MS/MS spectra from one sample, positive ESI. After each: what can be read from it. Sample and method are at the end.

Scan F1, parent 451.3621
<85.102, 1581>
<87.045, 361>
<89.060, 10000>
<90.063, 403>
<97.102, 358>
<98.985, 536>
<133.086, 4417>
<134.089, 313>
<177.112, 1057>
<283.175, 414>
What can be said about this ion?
Tentatively Hexaethylene glycol monododecyl ether, CCCCCCCCCCCCOCCOCCOCCOCCOCCOCCO or a related isomer (C24H50O7, [M+H]+). Likely class: Organooxygen compounds. Estimated probability 0.57. It comes off at 329 s.
Chance of each structure for C24H50O7 [M+H]+: 0.57 Hexaethylene glycol monododecyl ether, CCCCCCCCCCCCOCCOCCOCCOCCOCCOCCO; 0.43 something else
Annotated peaks: 283.175: C12H27O7+; 85.102: C6H13+

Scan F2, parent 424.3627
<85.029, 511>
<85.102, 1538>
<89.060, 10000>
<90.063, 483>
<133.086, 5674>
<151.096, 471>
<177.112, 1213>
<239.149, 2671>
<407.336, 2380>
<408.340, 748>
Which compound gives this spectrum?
Likely Laureth-5, CCCCCCCCCCCCOCCOCCOCCOCCOCCO or a close isomer (C22H46O6, [M+NH4]+). Likely class: Organooxygen compounds. Estimated probability 0.82. It comes off at 330 s.
Chance of each structure for C22H46O6 [M+NH4]+: 0.82 Laureth-5, CCCCCCCCCCCCOCCOCCOCCOCCOCCO; 0.18 something else
Annotated peaks: 407.336: C22H47O6+ (loss of NH3); 239.149: C10H23O6+; 151.096: C6H15O4+; 85.102: C6H13+; 85.029: C4H5O2+

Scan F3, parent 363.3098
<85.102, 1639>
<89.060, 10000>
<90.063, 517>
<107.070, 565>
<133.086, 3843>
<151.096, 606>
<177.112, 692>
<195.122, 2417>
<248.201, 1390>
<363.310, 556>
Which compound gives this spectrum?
Tentatively 3,6,9,12-Tetraoxatetracosan-1-ol, CCCCCCCCCCCCOCCOCCOCCOCCO or a related isomer (C20H42O5, [M+H]+). Likely class: Organooxygen compounds. Estimated probability 0.57. It comes off at 330 s.
Chance of each structure for C20H42O5 [M+H]+: 0.30 3,6,9,12-Tetraoxatetracosan-1-ol, CCCCCCCCCCCCOCCOCCOCCOCCO; 0.03 2-[2-[2-[2-(3-methylundecoxy)ethoxy]ethoxy]ethoxy]ethanol, CCCCCCCCC(C)CCOCCOCCOCCOCCO; 0.67 something else
Annotated peaks: 363.310: C20H43O5+ (precursor); 195.122: C8H19O5+; 151.096: C6H15O4+; 107.070: C4H11O3+; 85.102: C6H13+

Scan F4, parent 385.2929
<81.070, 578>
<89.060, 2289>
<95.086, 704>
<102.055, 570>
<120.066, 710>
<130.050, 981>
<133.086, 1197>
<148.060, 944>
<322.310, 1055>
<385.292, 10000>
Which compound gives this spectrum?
Tentatively 3,6,9,12-Tetraoxatetracosan-1-ol, CCCCCCCCCCCCOCCOCCOCCOCCO or a related isomer (C20H42O5, [M+Na]+). Likely class: Organooxygen compounds. This ion alone may not settle the call. Estimated probability 0.55. It comes off at 331 s.
Annotated peaks: 385.292: C20H42NaO5+ (precursor); 95.086: C7H11+; 81.070: C6H9+

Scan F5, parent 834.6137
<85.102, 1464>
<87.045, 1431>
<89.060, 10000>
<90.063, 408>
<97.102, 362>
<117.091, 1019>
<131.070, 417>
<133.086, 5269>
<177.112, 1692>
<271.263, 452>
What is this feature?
Tentatively CCCCCCCCCCCCCOCCOCCOCCOCCOCCOCCOCCOCCOCCOCCOCCOCCOCCOCCO or a related isomer (C41H84O15, [M+NH4]+). Likely class: Organooxygen compounds. Estimated probability 0.51. It comes off at 332 s.
Chance of each structure for C41H84O15 [M+NH4]+: 0.37 CCCCCCCCCCCCCOCCOCCOCCOCCOCCOCCOCCOCCOCCOCCOCCOCCOCCOCCO; 0.05 CC(C)CCCCCCCCCCOCCOCCOCCOCCOCCOCCOCCOCCOCCOCCOCCOCCOCCOCCO; 0.58 something else
Annotated peaks: 271.263: C17H35O2+; 177.112: C8H17O4+; 133.086: C6H13O3+; 131.070: C6H11O3+; 117.091: C6H13O2+; 89.060: C4H9O2+; 87.045: C4H7O2+; 85.102: C6H13+

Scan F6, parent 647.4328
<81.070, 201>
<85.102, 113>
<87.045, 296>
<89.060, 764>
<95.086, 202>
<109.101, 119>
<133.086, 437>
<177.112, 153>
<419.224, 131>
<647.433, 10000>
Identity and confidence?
Tentatively CCCCCCCCCCCCCC(=O)OCCOCCOCCOCCOCCOCCOCCOCCOCCO or a related isomer (C32H64O11, [M+Na]+). Likely class: Fatty Acyls. This ion alone may not settle the call. Estimated probability 0.65. It comes off at 335 s.
Annotated peaks: 647.433: C32H64NaO11+ (precursor); 419.224: C18H36NaO9+; 177.112: C8H17O4+; 133.086: C6H13O3+; 109.101: C8H13+; 95.086: C7H11+; 89.060: C4H9O2+; 87.045: C4H7O2+; 85.102: C6H13+; 81.070: C6H9+

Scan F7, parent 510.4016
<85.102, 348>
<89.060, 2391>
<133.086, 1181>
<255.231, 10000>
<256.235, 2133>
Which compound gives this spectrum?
Tentatively CCCCCCCCCCCCCC(=O)OCCOCCOCCOCCOCCOCCO or a related isomer (C26H52O8, [M+NH4]+). Likely class: Fatty Acyls. Estimated probability 0.65. It comes off at 335 s.
Chance of each structure for C26H52O8 [M+NH4]+: 0.65 CCCCCCCCCCCCCC(=O)OCCOCCOCCOCCOCCOCCO; 0.35 something else
Annotated peaks: 255.231: C16H31O2+; 133.086: C6H13O3+; 89.060: C4H9O2+

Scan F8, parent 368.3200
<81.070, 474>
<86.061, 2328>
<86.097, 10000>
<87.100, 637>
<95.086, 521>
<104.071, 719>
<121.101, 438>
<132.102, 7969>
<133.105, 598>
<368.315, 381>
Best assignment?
By mass alone: 104.071 C4H10NO2+, 95.086 C7H11+, 86.097 C5H12N+, 86.061 C4H8NO+. It comes off at 336 s.

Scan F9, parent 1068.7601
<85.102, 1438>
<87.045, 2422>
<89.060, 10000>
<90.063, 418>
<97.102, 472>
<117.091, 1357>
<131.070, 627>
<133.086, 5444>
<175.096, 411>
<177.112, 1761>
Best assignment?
Tentatively CCCCCCCCCCCCCCOCCOCCOCCOCCOCCOCCOCCOCCOCCOCCOCCOCCOCCOCCOCCOCCOCCOCCOCCO or a related isomer (C52H106O20, [M+NH4]+). Estimated probability 0.51. It comes off at 336 s.
Chance of each structure for C52H106O20 [M+NH4]+: 0.34 CCCCCCCCCCCCCCOCCOCCOCCOCCOCCOCCOCCOCCOCCOCCOCCOCCOCCOCCOCCOCCOCCOCCOCCO; 0.66 something else
Annotated peaks: 177.112: C8H17O4+; 175.096: C8H15O4+; 133.086: C6H13O3+; 131.070: C6H11O3+; 117.091: C6H13O2+; 97.102: C7H13+; 89.060: C4H9O2+; 87.045: C4H7O2+; 85.102: C6H13+

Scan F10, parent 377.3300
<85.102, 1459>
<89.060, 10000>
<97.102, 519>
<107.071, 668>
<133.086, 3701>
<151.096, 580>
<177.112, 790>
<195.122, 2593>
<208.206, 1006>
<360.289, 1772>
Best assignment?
By mass alone: 107.071 C4H11O3+, 97.102 C7H13+, 89.060 C4H9O2+, 85.102 C6H13+. It comes off at 338 s.

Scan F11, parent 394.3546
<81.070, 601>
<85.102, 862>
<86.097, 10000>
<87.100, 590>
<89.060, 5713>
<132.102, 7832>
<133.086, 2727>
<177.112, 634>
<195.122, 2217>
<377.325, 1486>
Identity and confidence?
Ion formula probably C21H48NO5+. Estimated probability 0.60. It comes off at 338 s.
Annotated peaks: 377.325: C21H45O5+ (loss of NH3); 195.122: C8H19O5+; 85.102: C6H13+; 81.070: C6H9+

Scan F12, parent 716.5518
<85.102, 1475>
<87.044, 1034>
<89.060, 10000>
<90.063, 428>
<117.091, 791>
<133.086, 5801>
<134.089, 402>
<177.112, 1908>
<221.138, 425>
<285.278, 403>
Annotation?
Likely formula C36H74O12 ([M+NH4]+, ion C36H78NO12+). Likely class: Organooxygen compounds. Estimated probability 0.75. It comes off at 339 s.
Chance of each structure for C36H74O12 [M+NH4]+: 0.46 CCCCCCCCCCCCCCOCCOCCOCCOCCOCCOCCOCCOCCOCCOCCOCCO; 0.54 something else
Annotated peaks: 285.278: C18H37O2+; 221.138: C10H21O5+; 177.112: C8H17O4+; 133.086: C6H13O3+; 117.091: C6H13O2+; 89.060: C4H9O2+; 87.044: C4H7O2+; 85.102: C6H13+

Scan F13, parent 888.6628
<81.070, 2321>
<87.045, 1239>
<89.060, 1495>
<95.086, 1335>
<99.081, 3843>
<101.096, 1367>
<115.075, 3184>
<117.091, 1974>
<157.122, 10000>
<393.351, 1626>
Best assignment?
By mass alone: 101.096 C6H13O+, 99.081 C6H11O+, 95.086 C7H11+, 89.060 C4H9O2+, 87.045 C4H7O2+, 81.070 C6H9+. It comes off at 339 s.

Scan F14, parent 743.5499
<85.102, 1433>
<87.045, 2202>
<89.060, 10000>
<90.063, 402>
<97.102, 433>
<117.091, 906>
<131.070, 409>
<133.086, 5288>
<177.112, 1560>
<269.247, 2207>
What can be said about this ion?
Tentatively CCCCCCCCCCCCCCOCCOCCOCCOCCOCCOCCOCCOCCOCCOCCOCCOCCO or a related isomer (C38H78O13, [M+H]+). Likely class: Organooxygen compounds. Estimated probability 0.51. It comes off at 340 s.
Chance of each structure for C38H78O13 [M+H]+: 0.41 CCCCCCCCCCCCCCOCCOCCOCCOCCOCCOCCOCCOCCOCCOCCOCCOCCO; 0.59 something else
Annotated peaks: 269.247: C17H33O2+; 177.112: C8H17O4+; 133.086: C6H13O3+; 131.070: C6H11O3+; 117.091: C6H13O2+; 97.102: C7H13+; 89.060: C4H9O2+; 87.045: C4H7O2+; 85.102: C6H13+

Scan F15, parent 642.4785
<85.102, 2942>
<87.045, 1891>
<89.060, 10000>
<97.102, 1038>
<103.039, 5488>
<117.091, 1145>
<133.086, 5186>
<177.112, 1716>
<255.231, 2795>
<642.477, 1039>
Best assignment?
Tentatively CCCCCCCCCCCCCCOCCOCCOCCOCCOCCOCCOCCOCCOCC(=O)O or a related isomer (C32H64O11, [M+NH4]+). Likely class: Carboxylic acids and derivatives. Estimated probability 0.59. It comes off at 341 s.
Chance of each structure for C32H64O11 [M+NH4]+: 0.59 CCCCCCCCCCCCCCOCCOCCOCCOCCOCCOCCOCCOCCOCC(=O)O; 0.41 something else
Annotated peaks: 642.477: C32H68NO11+ (precursor); 255.231: C16H31O2+; 177.112: C8H17O4+; 133.086: C6H13O3+; 117.091: C6H13O2+; 103.039: C4H7O3+; 97.102: C7H13+; 89.060: C4H9O2+; 87.045: C4H7O2+; 85.102: C6H13+

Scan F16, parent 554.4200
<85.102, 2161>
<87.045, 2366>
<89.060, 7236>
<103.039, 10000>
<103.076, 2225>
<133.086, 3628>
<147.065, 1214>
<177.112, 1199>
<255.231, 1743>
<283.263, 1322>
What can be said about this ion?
By mass alone: 103.076 C5H11O2+, 103.039 C4H7O3+, 89.060 C4H9O2+, 87.045 C4H7O2+, 85.102 C6H13+. It comes off at 341 s.

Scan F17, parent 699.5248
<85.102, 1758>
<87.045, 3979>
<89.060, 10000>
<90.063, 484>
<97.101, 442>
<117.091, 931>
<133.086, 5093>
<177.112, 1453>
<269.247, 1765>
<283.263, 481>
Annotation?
Ion formula probably C36H75O12+. Estimated probability 0.72. It comes off at 341 s.
Annotated peaks: 283.263: C18H35O2+; 269.247: C17H33O2+; 177.112: C8H17O4+; 133.086: C6H13O3+; 117.091: C6H13O2+; 97.101: C7H13+; 89.060: C4H9O2+; 87.045: C4H7O2+; 85.102: C6H13+

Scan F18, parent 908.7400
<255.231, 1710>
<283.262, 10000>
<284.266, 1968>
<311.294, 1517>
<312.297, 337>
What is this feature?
Likely formula C50H98O12 ([M+NH4]+, ion C50H102NO12+). Estimated probability 0.83. It comes off at 341 s.
Chance of each structure for C50H98O12 [M+NH4]+: 0.30 CCCCCCCCCCCCCCCC(=O)OCCOCCOCCOCCOCCOCCOCCOCCOCCOC(=O)CCCCCCCCCCCCCCC; 0.70 something else
Annotated peaks: 311.294: C20H39O2+; 283.262: C18H35O2+; 255.231: C16H31O2+

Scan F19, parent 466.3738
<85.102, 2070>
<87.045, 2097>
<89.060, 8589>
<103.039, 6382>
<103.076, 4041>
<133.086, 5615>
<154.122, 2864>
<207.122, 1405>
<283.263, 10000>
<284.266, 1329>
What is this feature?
Ion formula probably C24H52NO7+. Estimated probability 0.52. It comes off at 342 s.
Annotated peaks: 207.122: C9H19O5+; 154.122: C9H16NO+; 103.076: C5H11O2+; 103.039: C4H7O3+; 87.045: C4H7O2+; 85.102: C6H13+

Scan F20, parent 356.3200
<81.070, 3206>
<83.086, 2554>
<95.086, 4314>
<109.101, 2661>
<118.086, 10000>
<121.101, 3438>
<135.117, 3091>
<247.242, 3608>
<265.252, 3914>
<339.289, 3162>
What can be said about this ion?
By mass alone: 135.117 C10H15+, 121.101 C9H13+, 118.086 C5H12NO2+, 109.101 C8H13+, 95.086 C7H11+, 83.086 C6H11+, 81.070 C6H9+. It comes off at 342 s.

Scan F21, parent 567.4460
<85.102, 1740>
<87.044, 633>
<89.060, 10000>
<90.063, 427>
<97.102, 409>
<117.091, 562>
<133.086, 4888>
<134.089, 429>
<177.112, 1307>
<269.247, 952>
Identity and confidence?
Tentatively CCCCCCCCCCCCCCOCCOCCOCCOCCOCCOCCOCCOCCO or a related isomer (C30H62O9, [M+H]+). Likely class: Organooxygen compounds. Estimated probability 0.50. It comes off at 342 s.
Chance of each structure for C30H62O9 [M+H]+: 0.50 CCCCCCCCCCCCCCOCCOCCOCCOCCOCCOCCOCCOCCO; 0.50 something else
Annotated peaks: 269.247: C17H33O2+; 177.112: C8H17O4+; 133.086: C6H13O3+; 117.091: C6H13O2+; 97.102: C7H13+; 89.060: C4H9O2+; 87.044: C4H7O2+; 85.102: C6H13+

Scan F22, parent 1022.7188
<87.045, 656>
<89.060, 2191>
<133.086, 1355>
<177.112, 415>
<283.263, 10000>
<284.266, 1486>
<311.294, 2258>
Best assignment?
Likely formula C50H100O19 ([M+NH4]+, ion C50H104NO19+). Estimated probability 0.89. It comes off at 342 s.
Chance of each structure for C50H100O19 [M+NH4]+: 0.18 CCCCCCCCCCCCCCCC(=O)OCCOCCOCCOCCOCCOCCOCCOCCOCCOCCOCCOCCOCCOCCOCCOCCOCCO (in silico); 0.82 something else
Annotated peaks: 311.294: C20H39O2+; 283.263: C18H35O2+; 177.112: C8H17O4+; 133.086: C6H13O3+; 89.060: C4H9O2+; 87.045: C4H7O2+

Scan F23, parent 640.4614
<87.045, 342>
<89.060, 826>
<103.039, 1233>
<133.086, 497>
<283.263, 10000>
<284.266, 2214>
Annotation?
Tentatively CCCCCCCCCCCCCCCC(=O)OCCOCCOCCOCCOCCOCCOCCOCC(=O)O or a related isomer (C32H62O11, [M+NH4]+). Likely class: Carboxylic acids and derivatives. Estimated probability 0.68. It comes off at 343 s.
Chance of each structure for C32H62O11 [M+NH4]+: 0.68 CCCCCCCCCCCCCCCC(=O)OCCOCCOCCOCCOCCOCCOCCOCC(=O)O; 0.32 something else
Annotated peaks: 283.263: C18H35O2+; 133.086: C6H13O3+; 103.039: C4H7O3+; 89.060: C4H9O2+

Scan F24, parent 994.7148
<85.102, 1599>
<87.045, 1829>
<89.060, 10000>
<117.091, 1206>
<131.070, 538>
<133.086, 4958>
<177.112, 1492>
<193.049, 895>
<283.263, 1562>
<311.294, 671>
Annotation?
By mass alone: 89.060 C4H9O2+, 87.045 C4H7O2+, 85.102 C6H13+. It comes off at 345 s.

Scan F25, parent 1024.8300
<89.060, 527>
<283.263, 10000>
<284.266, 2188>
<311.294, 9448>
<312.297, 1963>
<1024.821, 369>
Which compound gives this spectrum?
Ion formula probably C56H114NO14+. Estimated probability 0.61. It comes off at 346 s.
Chance of each structure for C56H110O14 [M+NH4]+: 0.39 CCCCCCCCCCCCCCCCCC(=O)OCCOCCOCCOCCOCCOCCOCCOCCOCCOCCOCCOC(=O)CCCCCCCCCCCCCCC; 0.61 something else
Annotated peaks: 1024.821: C56H114NO14+ (precursor); 311.294: C20H39O2+; 283.263: C18H35O2+

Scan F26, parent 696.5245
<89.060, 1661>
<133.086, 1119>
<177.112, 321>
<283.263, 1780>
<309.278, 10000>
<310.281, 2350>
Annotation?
Tentatively CCCCCCCCC=CCCCCCCCC(=O)OCCOCCOCCOCCOCCOCCOCCOCCOCCO or a related isomer (C36H70O11, [M+NH4]+). Likely class: Fatty Acyls. Estimated probability 0.64. It comes off at 347 s.
Chance of each structure for C36H70O11 [M+NH4]+: 0.64 CCCCCCCCC=CCCCCCCCC(=O)OCCOCCOCCOCCOCCOCCOCCOCCOCCO; 0.36 something else
Annotated peaks: 309.278: C20H37O2+; 283.263: C18H35O2+; 133.086: C6H13O3+; 89.060: C4H9O2+

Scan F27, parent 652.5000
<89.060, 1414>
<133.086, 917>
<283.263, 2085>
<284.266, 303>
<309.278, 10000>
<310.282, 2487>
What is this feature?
Tentatively CCCCCCCCC=CCCCCCCCC(=O)OCCOCCOCCOCCOCCOCCOCCOCCO or a related isomer (C34H66O10, [M+NH4]+). Likely class: Fatty Acyls. Estimated probability 0.58. It comes off at 347 s.
Chance of each structure for C34H66O10 [M+NH4]+: 0.58 CCCCCCCCC=CCCCCCCCC(=O)OCCOCCOCCOCCOCCOCCOCCOCCO; 0.42 something else
Annotated peaks: 309.278: C20H37O2+; 283.263: C18H35O2+

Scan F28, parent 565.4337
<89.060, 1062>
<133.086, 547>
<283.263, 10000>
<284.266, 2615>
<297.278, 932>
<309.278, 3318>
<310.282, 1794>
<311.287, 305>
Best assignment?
Likely formula C30H60O9 ([M+H]+, ion C30H61O9+). Estimated probability 0.77. It comes off at 348 s.
Chance of each structure for C30H60O9 [M+H]+: 0.48 CCCCCCCCCCCCCCCC(=O)OCCOCCOCCOCCOCCOCCOCCO; 0.52 something else
Annotated peaks: 309.278: C20H37O2+; 297.278: C19H37O2+; 283.263: C18H35O2+; 133.086: C6H13O3+; 89.060: C4H9O2+

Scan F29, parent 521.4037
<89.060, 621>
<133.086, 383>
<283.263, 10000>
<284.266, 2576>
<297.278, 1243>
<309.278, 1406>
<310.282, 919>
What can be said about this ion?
Tentatively CCCCCCCCCCCCCCCC(=O)OCCOCCOCCOCCOCCOCCO or a related isomer (C28H56O8, [M+H]+). Estimated probability 0.50. It comes off at 348 s.
Chance of each structure for C28H56O8 [M+H]+: 0.50 CCCCCCCCCCCCCCCC(=O)OCCOCCOCCOCCOCCOCCO; 0.50 something else
Annotated peaks: 297.278: C19H37O2+; 283.263: C18H35O2+

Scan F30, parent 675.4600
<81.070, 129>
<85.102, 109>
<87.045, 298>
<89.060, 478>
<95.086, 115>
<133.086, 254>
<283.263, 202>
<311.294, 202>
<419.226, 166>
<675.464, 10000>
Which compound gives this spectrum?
Ion formula probably C34H68NaO11+. This ion alone may not settle the call. Estimated probability 0.52. It comes off at 348 s.
Annotated peaks: 675.464: C34H68NaO11+ (precursor); 419.226: C18H36NaO9+; 311.294: C20H39O2+; 283.263: C18H35O2+; 133.086: C6H13O3+; 95.086: C7H11+; 89.060: C4H9O2+; 87.045: C4H7O2+; 81.070: C6H9+

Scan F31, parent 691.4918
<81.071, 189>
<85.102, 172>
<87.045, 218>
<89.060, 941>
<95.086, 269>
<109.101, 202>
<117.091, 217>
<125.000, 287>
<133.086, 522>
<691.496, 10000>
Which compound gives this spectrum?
Ion formula probably C35H72NaO11+. This ion alone may not settle the call. Estimated probability 0.51. It comes off at 349 s.
Annotated peaks: 691.496: C35H72NaO11+ (precursor); 133.086: C6H13O3+; 117.091: C6H13O2+; 109.101: C8H13+; 95.086: C7H11+; 89.060: C4H9O2+

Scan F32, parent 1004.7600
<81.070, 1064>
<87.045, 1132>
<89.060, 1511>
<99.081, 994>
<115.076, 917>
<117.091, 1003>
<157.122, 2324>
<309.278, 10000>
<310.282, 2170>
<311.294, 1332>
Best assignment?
By mass alone: 99.081 C6H11O+, 89.060 C4H9O2+, 87.045 C4H7O2+, 81.070 C6H9+. It comes off at 350 s.

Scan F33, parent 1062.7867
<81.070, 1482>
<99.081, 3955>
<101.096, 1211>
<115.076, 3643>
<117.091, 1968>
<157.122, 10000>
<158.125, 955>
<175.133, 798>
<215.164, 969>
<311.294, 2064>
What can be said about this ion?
By mass alone: 101.096 C6H13O+, 99.081 C6H11O+, 81.070 C6H9+. It comes off at 352 s.

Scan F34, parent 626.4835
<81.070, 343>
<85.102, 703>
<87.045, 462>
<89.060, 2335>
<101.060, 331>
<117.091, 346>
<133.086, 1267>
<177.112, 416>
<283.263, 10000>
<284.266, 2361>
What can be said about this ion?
Likely CCCCCCCCCCCCCCCC(=O)OCCOCCOCCOCCOCCOCCOCCOCCO or a close isomer (C32H64O10, [M+NH4]+). Likely class: Fatty Acyls. Estimated probability 0.77. It comes off at 352 s.
Chance of each structure for C32H64O10 [M+NH4]+: 0.77 CCCCCCCCCCCCCCCC(=O)OCCOCCOCCOCCOCCOCCOCCOCCO; 0.23 something else
Annotated peaks: 283.263: C18H35O2+; 177.112: C8H17O4+; 133.086: C6H13O3+; 89.060: C4H9O2+; 87.045: C4H7O2+; 85.102: C6H13+

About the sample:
Organism or sample type: Homo sapiens
Mass spectrometer: Q Exactive
Preparation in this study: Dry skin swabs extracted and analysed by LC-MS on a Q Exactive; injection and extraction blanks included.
Material: skin swab, left hip (dry swab)
Clinical group: post rupture
Time: 16 days since placement
Project: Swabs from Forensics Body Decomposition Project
